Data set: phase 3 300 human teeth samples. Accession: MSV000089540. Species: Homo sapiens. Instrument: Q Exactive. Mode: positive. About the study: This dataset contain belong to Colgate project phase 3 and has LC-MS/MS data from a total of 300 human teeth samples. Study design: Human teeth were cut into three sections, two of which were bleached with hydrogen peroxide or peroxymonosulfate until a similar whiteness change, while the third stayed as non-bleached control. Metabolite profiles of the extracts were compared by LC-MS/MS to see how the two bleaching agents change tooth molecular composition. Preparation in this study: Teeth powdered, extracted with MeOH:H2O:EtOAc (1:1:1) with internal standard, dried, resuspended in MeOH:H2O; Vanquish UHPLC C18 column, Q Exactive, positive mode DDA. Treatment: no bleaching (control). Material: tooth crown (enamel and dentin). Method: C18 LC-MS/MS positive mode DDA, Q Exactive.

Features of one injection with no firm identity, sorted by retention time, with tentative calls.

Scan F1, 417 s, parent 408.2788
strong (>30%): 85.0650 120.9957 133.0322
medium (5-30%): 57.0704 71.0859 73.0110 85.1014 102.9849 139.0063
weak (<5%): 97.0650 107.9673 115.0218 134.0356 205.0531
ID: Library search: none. Candidate ion formulas, none certain: C20H42NO5S+ (87% of fragment height). Small ions: 85.1014 C6H13+, 85.0650 C5H9O+, 71.0859 C5H11+, 57.0704 C4H9+.

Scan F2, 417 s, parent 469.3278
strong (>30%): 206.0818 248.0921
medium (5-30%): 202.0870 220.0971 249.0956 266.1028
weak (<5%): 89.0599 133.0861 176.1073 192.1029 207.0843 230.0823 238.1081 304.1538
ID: C25H45N2O6+; most likely C25H41NO6 as [M+NH4]+. No structure assigned. (p = 0.83).
Assigned peaks: 202.0870: C12H12NO2+; 206.0818: C11H12NO3+; 220.0971: C12H14NO3+; 230.0823: C13H12NO3+; 248.0921: C13H14NO4+

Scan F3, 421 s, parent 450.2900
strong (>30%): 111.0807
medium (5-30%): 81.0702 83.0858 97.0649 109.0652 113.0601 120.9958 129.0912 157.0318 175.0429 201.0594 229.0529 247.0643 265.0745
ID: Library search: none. Candidate ion formulas, none certain: C22H44NO6S+ (91% of fragment height). Small ions: 129.0912 C7H13O2+, 113.0601 C6H9O2+, 111.0807 C7H11O+, 109.0652 C7H9O+, 97.0649 C6H9O+, 83.0858 C6H11+, 81.0702 C6H9+.

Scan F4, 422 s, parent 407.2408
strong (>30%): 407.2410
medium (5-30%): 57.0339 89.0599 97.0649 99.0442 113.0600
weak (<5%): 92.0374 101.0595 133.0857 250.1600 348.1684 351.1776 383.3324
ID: Tentative composition C21H36NaO6+. This scan alone may not settle the call. (p = 0.71).
Possible structures for C21H36O6 [M+Na]+ (probability): 0.17 trimethyl 1,3,5-tripropylcyclohexane-1,3,5-tricarboxylate, CCCC1(C(=O)OC)CC(CCC)(C(=O)OC)CC(CCC)(C(=O)OC)C1; 0.03 tributyl cyclohexane-1,2,4-tricarboxylate, CCCCOC(=O)C1CCC(C(=O)OCCCC)C(C(=O)OCCCC)C1; 0.80 other
Assigned peaks: 57.0339: C3H5O+; 97.0649: C6H9O+; 99.0442: C5H7O2+; 101.0595: C5H9O2+; 113.0600: C6H9O2+; 351.1776: C17H28NaO6+ (loss of C4H8); 407.2410: C21H36NaO6+ (precursor)

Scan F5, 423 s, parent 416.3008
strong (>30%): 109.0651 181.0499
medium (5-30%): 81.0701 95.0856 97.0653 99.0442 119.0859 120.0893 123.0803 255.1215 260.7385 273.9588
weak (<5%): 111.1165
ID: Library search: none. No formula scored well. Small ions: 123.0803 C8H11O+, 119.0859 C9H11+, 109.0651 C7H9O+, 99.0442 C5H7O2+, 97.0653 C6H9O+, 95.0856 C7H11+, 81.0701 C6H9+.

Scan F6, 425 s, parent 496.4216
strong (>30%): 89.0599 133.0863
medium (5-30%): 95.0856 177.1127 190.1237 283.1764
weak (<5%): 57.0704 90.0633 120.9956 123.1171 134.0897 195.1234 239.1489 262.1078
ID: C26H58NO7+; most likely C26H54O7 as [M+NH4]+. No structure assigned. (p = 0.89).
Possible structures for C26H54O7 [M+NH4]+ (probability): 0.30 3,6,9,12,15,18-Hexaoxadotriacontan-1-ol, CCCCCCCCCCCCCCOCCOCCOCCOCCOCCOCCO; 0.07 CCCCCCCCCCCCC(C)OCCOCCOCCOCCOCCOCCO (in silico); 0.63 other
Assigned peaks: 95.0856: C7H11+; 190.1237: C12H16NO+; 283.1764: C12H27O7+

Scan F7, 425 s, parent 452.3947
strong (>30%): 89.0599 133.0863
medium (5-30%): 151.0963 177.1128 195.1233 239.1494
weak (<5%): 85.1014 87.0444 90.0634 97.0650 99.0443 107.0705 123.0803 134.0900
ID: [M+NH4]+ of C24H50O6; probably CCCCCCCCCCCCCCOCCOCCOCCOCCOCCO or a near isomer. (p = 0.74).
Possible structures for C24H50O6 [M+NH4]+ (probability): 0.74 CCCCCCCCCCCCCCOCCOCCOCCOCCOCCO; 0.26 other
Assigned peaks: 151.0963: C6H15O4+; 195.1233: C8H19O5+; 239.1494: C10H23O6+

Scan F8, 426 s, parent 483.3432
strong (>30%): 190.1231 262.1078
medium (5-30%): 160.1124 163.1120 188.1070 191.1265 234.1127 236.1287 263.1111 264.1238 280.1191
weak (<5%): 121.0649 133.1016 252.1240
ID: Tentative composition C26H47N2O6+. This ion alone may not settle the call. (p = 0.71).
Assigned peaks: 121.0649: C8H9O+; 160.1124: C11H14N+; 163.1120: C11H15O+; 188.1070: C12H14NO+; 190.1231: C12H16NO+; 234.1127: C13H16NO3+; 236.1287: C13H18NO3+; 252.1240: C13H18NO4+; 262.1078: C14H16NO4+; 264.1238: C14H18NO4+

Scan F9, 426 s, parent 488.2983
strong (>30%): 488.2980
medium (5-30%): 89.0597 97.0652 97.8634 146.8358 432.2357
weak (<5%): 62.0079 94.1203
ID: Tentative composition C26H43NNaO6+. (p = 0.68).
Assigned peaks: 97.0652: C6H9O+; 432.2357: C22H35NNaO6+ (loss of C4H8); 488.2980: C26H43NNaO6+ (precursor)

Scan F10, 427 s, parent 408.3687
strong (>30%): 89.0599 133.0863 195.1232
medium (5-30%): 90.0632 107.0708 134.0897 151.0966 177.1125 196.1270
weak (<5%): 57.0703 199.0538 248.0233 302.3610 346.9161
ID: [M+NH4]+ of C22H46O5; a weak lead is 2-[2-[2-(2-tetradecoxyethoxy)ethoxy]ethoxy]ethanol, CCCCCCCCCCCCCCOCCOCCOCCOCCO or something close to it. (p = 0.64).
Possible structures for C22H46O5 [M+NH4]+ (probability): 0.64 2-[2-[2-(2-tetradecoxyethoxy)ethoxy]ethoxy]ethanol, CCCCCCCCCCCCCCOCCOCCOCCOCCO; 0.36 other
Assigned peaks: 107.0708: C4H11O3+; 151.0966: C6H15O4+; 195.1232: C8H19O5+

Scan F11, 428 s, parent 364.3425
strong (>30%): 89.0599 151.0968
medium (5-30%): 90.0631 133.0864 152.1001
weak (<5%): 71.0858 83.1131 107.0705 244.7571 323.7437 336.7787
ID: [M+NH4]+ of C20H42O4; a weak lead is 2-[2-(2-tetradecoxyethoxy)ethoxy]ethanol, CCCCCCCCCCCCCCOCCOCCOCCO or something close to it. (p = 0.59).
Possible structures for C20H42O4 [M+NH4]+ (probability): 0.59 2-[2-(2-tetradecoxyethoxy)ethoxy]ethanol, CCCCCCCCCCCCCCOCCOCCOCCO; 0.41 other
Assigned peaks: 107.0705: C4H11O3+; 151.0968: C6H15O4+

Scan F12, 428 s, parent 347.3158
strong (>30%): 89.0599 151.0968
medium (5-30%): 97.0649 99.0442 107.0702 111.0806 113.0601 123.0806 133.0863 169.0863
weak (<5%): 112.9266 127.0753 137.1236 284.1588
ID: [M+H]+ of C20H42O4; a weak lead is 2-[2-(2-tetradecoxyethoxy)ethoxy]ethanol, CCCCCCCCCCCCCCOCCOCCOCCO or something close to it. Class: Organooxygen compounds. (p = 0.55).
Possible structures for C20H42O4 [M+H]+ (probability): 0.55 2-[2-(2-tetradecoxyethoxy)ethoxy]ethanol, CCCCCCCCCCCCCCOCCOCCOCCO; 0.45 other
Assigned peaks: 97.0649: C6H9O+; 99.0442: C5H7O2+; 107.0702: C4H11O3+; 111.0806: C7H11O+; 113.0601: C6H9O2+; 123.0806: C8H11O+; 151.0968: C6H15O4+

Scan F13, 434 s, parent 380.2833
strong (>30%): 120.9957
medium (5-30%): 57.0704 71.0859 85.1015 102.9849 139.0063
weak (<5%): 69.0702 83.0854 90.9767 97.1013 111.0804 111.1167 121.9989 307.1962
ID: C19H42NO4S+; most likely C19H38O4S as [M+NH4]+. No structure assigned. (p = 0.87).
Assigned peaks: 57.0704: C4H9+; 71.0859: C5H11+; 85.1015: C6H13+; 102.9849: C3H3O2S+; 120.9957: C3H5O3S+; 139.0063: C3H7O4S+

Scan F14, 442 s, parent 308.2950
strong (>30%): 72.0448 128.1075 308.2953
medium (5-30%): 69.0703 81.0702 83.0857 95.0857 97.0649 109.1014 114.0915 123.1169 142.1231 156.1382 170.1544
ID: A weak lead: FA 18:2 amide of dimethylamine, C20H37NO, [M+H]+. (p = 0.59).
Assigned peaks: 69.0703: C5H9+; 72.0448: C3H6NO+; 81.0702: C6H9+; 83.0857: C6H11+; 95.0857: C7H11+; 97.0649: C6H9O+; 109.1014: C8H13+; 114.0915: C6H12NO+; 123.1169: C9H15+; 128.1075: C7H14NO+; 142.1231: C8H16NO+; 156.1382: C9H18NO+; 170.1544: C10H20NO+; 308.2953: C20H38NO+ (precursor)

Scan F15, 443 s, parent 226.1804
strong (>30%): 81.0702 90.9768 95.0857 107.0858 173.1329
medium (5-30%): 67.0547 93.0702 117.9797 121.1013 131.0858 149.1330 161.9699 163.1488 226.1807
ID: The ion is C13H24NO2+. This scan alone may not settle the call. (p = 0.98).
Assigned peaks: 67.0547: C5H7+; 81.0702: C6H9+; 93.0702: C7H9+; 95.0857: C7H11+; 107.0858: C8H11+; 121.1013: C9H13+; 131.0858: C10H11+ (loss of C3H13NO2); 149.1330: C11H17+ (loss of C2H7NO2); 163.1488: C12H19+ (loss of CH5NO2); 173.1329: C13H17+ (loss of 2 H2O + NH3); 226.1807: C13H24NO2+ (precursor)

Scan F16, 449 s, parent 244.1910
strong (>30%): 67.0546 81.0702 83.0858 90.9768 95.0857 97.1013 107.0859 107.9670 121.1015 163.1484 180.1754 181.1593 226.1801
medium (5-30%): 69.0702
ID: The ion is C13H26NO3+. (p = 1.00).
Possible structures for C13H25NO3 [M+H]+ (probability): 0.13 13-amino-13-oxotridecanoic acid, NC(=O)CCCCCCCCCCCC(=O)O (in silico); 0.87 other
Assigned peaks: 67.0546: C5H7+; 69.0702: C5H9+; 81.0702: C6H9+; 83.0858: C6H11+; 95.0857: C7H11+; 97.1013: C7H13+; 107.0859: C8H11+; 121.1015: C9H13+; 163.1484: C12H19+ (loss of CH7NO3); 180.1754: C12H22N+ (loss of CH2O2 + H2O); 181.1593: C12H21O+ (loss of CH5NO2); 226.1801: C13H24NO2+ (loss of H2O)

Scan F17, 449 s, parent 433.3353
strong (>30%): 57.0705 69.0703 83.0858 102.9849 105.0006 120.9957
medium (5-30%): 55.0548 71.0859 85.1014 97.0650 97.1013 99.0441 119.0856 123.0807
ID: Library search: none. Candidate ion formulas, none certain: C24H49O4S+ (97% of fragment height). Small ions: 123.0807 C8H11O+, 119.0856 C9H11+, 99.0441 C5H7O2+, 97.1013 C7H13+, 97.0650 C6H9O+, 85.1014 C6H13+, 83.0858 C6H11+, 71.0859 C5H11+, 69.0703 C5H9+, 57.0705 C4H9+, 55.0548 C4H7+.

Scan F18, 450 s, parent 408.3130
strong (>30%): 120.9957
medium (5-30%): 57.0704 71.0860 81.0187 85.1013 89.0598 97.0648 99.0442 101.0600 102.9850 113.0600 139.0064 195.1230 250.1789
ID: Tentative composition C21H46NO4S+. This scan alone may not settle the call. (p = 0.66).
Assigned peaks: 57.0704: C4H9+; 71.0860: C5H11+; 81.0187: CH5O4+; 85.1013: C6H13+; 97.0648: C6H9O+; 99.0442: C5H7O2+; 101.0600: C5H9O2+; 102.9850: C3H3O2S+; 113.0600: C6H9O2+; 120.9957: C3H5O3S+; 139.0064: C3H7O4S+

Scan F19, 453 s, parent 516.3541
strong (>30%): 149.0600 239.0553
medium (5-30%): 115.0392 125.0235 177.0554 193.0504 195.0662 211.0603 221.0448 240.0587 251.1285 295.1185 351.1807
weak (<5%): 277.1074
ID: C27H50NO8+; most likely C27H46O8 as [M+NH4]+. No structure assigned. This scan alone may not settle the call. (p = 0.77).
Assigned peaks: 115.0392: C5H7O3+; 125.0235: C6H5O3+; 149.0600: C9H9O2+; 177.0554: C10H9O3+; 193.0504: C10H9O4+; 195.0662: C10H11O4+; 211.0603: C10H11O5+; 221.0448: C11H9O5+; 239.0553: C11H11O6+; 251.1285: C14H19O4+; 277.1074: C15H17O5+

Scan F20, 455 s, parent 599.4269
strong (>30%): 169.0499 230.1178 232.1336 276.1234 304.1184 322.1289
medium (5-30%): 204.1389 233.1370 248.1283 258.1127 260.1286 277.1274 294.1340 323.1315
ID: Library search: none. No formula scored well. Small ions: 169.0499 C8H9O4+.

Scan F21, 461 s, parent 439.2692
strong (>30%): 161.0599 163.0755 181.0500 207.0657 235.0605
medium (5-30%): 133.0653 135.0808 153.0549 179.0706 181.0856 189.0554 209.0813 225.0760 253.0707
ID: Tentative composition C24H39O7+. The call may need more than this one scan. (p = 0.54).
Assigned peaks: 133.0653: C9H9O+; 135.0808: C9H11O+; 153.0549: C8H9O3+; 161.0599: C10H9O2+; 163.0755: C10H11O2+; 179.0706: C10H11O3+; 181.0500: C9H9O4+; 181.0856: C10H13O3+; 189.0554: C11H9O3+; 207.0657: C11H11O4+; 209.0813: C11H13O4+; 225.0760: C11H13O5+; 235.0605: C12H11O5+; 253.0707: C12H13O6+

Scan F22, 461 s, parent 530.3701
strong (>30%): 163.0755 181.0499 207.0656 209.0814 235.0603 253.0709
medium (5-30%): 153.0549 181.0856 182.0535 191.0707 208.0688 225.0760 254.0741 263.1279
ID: C28H52NO8+; most likely C28H48O8 as [M+NH4]+. No structure assigned. This scan alone may not settle the call. (p = 0.82).
Assigned peaks: 153.0549: C8H9O3+; 163.0755: C10H11O2+; 181.0499: C9H9O4+; 181.0856: C10H13O3+; 191.0707: C11H11O3+; 207.0656: C11H11O4+; 209.0814: C11H13O4+; 225.0760: C11H13O5+; 235.0603: C12H11O5+; 253.0709: C12H13O6+; 263.1279: C15H19O4+

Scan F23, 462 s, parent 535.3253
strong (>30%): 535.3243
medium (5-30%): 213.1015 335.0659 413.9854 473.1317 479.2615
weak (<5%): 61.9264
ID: Tentative composition C28H48NaO8+. This scan alone may not settle the call.

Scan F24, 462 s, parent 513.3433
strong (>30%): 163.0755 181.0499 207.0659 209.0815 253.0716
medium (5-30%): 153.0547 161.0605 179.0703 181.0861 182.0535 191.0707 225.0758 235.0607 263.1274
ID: C28H49O8+; most likely C28H48O8 as [M+H]+. No structure assigned. (p = 0.84).
Assigned peaks: 153.0547: C8H9O3+; 161.0605: C10H9O2+; 163.0755: C10H11O2+; 179.0703: C10H11O3+; 181.0499: C9H9O4+; 181.0861: C10H13O3+; 191.0707: C11H11O3+; 207.0659: C11H11O4+; 209.0815: C11H13O4+; 225.0758: C11H13O5+; 235.0607: C12H11O5+; 253.0716: C12H13O6+; 263.1274: C15H19O4+

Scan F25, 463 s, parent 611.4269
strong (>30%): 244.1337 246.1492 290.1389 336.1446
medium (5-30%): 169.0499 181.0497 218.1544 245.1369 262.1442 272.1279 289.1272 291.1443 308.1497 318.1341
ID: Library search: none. No formula scored well. Small ions: 169.0499 C8H9O4+.

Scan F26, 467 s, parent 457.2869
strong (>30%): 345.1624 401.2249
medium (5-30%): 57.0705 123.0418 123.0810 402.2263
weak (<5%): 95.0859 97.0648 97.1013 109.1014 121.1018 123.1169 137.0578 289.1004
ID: Tentative composition C28H42O3P+. (p = 0.71).
Possible structures for C28H41O3P [M+H]+ (probability): 0.27 CC(C)(C)c1cc(C(C)(C)C)c2op(O)oc3c(C(C)(C)C)cc(C(C)(C)C)cc3c2c1; 0.73 other
Assigned peaks: 57.0705: C4H9+; 95.0859: C7H11+; 109.1014: C8H13+; 121.1018: C9H13+; 289.1004: C16H18O3P+; 345.1624: C20H26O3P+; 401.2249: C24H34O3P+ (loss of C4H8)

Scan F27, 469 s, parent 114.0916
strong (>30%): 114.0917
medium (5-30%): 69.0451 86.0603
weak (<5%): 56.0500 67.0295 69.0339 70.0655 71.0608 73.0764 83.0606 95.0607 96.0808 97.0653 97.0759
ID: C6H12NO+; most likely C6H11NO as [M+H]+. No structure assigned. (p = 0.87).
Possible structures for C6H11NO [M+H]+ (probability): 0.06 4-(ethylamino)but-3-en-2-one, CCNC=CC(C)=O; 0.05 Caprolactam, OC1=NCCCCC1; 0.89 other
Assigned peaks: 56.0500: C3H6N+ (loss of C3H6O); 69.0339: C4H5O+ (loss of C2H7N); 70.0655: C4H8N+ (loss of C2H4O); 86.0603: C4H8NO+ (loss of C2H4); 96.0808: C6H10N+ (loss of H2O); 97.0653: C6H9O+ (loss of NH3); 114.0917: C6H12NO+ (precursor)

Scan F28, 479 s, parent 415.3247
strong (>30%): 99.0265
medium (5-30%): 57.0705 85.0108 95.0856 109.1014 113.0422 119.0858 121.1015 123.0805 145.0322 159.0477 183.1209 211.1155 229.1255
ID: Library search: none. Candidate ion formulas, none certain: C24H47O3S+ (97% of fragment height). Small ions: 123.0805 C8H11O+, 121.1015 C9H13+, 119.0858 C9H11+, 109.1014 C8H13+, 95.0856 C7H11+, 57.0705 C4H9+.

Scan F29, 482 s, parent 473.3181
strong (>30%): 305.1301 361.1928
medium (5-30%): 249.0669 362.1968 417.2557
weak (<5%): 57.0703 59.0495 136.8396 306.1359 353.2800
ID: C29H46O3P+; most likely C29H45O3P as [M+H]+. No structure assigned. (p = 0.76).
Possible structures for C29H45O3P [M+H]+ (probability): 0.30 bis(2,4-ditert-butylphenyl) methyl phosphite, COP(Oc1ccc(C(C)(C)C)cc1C(C)(C)C)Oc1ccc(C(C)(C)C)cc1C(C)(C)C; 0.16 CC(C)(C)c1ccc(OP(C)(=O)Oc2ccc(C(C)(C)C)cc2C(C)(C)C)c(C(C)(C)C)c1; 0.54 other
Assigned peaks: 305.1301: C17H22O3P+; 361.1928: C21H30O3P+; 417.2557: C25H38O3P+ (loss of C4H8)
